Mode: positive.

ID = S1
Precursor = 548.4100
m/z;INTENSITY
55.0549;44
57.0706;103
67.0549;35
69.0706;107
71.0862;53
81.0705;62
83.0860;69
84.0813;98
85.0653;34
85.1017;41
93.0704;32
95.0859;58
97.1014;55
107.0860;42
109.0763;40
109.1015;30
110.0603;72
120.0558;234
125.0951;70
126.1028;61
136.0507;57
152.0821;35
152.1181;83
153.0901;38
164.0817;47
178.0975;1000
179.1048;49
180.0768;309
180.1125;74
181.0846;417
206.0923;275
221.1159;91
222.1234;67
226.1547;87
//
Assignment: Small ions: 152.1181 C8H14N3+, 120.0558 C6H6N3+, 110.0603 C6H8NO+, 97.1014 C7H13+, 95.0859 C7H11+, 84.0813 C5H10N+, 83.0860 C6H11+, 81.0705 C6H9+, 71.0862 C5H11+, 69.0706 C5H9+, 57.0706 C4H9+. No confident formula. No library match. tR 7.9 min.

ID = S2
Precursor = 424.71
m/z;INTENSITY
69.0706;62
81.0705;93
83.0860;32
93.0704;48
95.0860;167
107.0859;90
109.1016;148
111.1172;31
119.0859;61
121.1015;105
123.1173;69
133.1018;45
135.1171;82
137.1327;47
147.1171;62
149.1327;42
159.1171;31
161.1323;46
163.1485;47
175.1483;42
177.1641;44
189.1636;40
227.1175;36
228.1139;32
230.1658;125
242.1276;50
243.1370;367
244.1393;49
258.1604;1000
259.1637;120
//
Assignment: Small ions: 147.1171 C11H15+, 135.1171 C10H15+, 123.1173 C9H15+, 121.1015 C9H13+, 119.0859 C9H11+, 109.1016 C8H13+, 107.0859 C8H11+, 95.0860 C7H11+, 81.0705 C6H9+, 69.0706 C5H9+. No confident formula. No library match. tR 7.9 min.

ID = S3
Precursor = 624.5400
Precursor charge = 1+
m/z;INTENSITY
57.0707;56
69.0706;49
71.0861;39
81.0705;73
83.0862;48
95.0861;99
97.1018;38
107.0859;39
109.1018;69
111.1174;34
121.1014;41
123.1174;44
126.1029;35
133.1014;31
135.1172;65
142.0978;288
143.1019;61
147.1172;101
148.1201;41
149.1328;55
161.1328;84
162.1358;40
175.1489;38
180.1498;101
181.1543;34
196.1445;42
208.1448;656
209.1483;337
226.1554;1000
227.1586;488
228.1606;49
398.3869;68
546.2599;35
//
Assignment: Small ions: 161.1328 C12H17+, 149.1328 C11H17+, 147.1172 C11H15+, 142.0978 C6H12N3O+, 135.1172 C10H15+, 109.1018 C8H13+, 95.0861 C7H11+, 81.0705 C6H9+. No confident formula. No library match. tR 8.0 min.

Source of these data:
Species: Euphorbiaceae
Acquired on: Q-Exactive Plus
Preparation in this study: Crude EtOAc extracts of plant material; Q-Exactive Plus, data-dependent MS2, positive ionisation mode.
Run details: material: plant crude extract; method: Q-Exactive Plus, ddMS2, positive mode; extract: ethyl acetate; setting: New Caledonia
Project: New Caledonian Euphorbiaceae part1
Keywords: euphorbiaceae, new-caledonia
MassIVE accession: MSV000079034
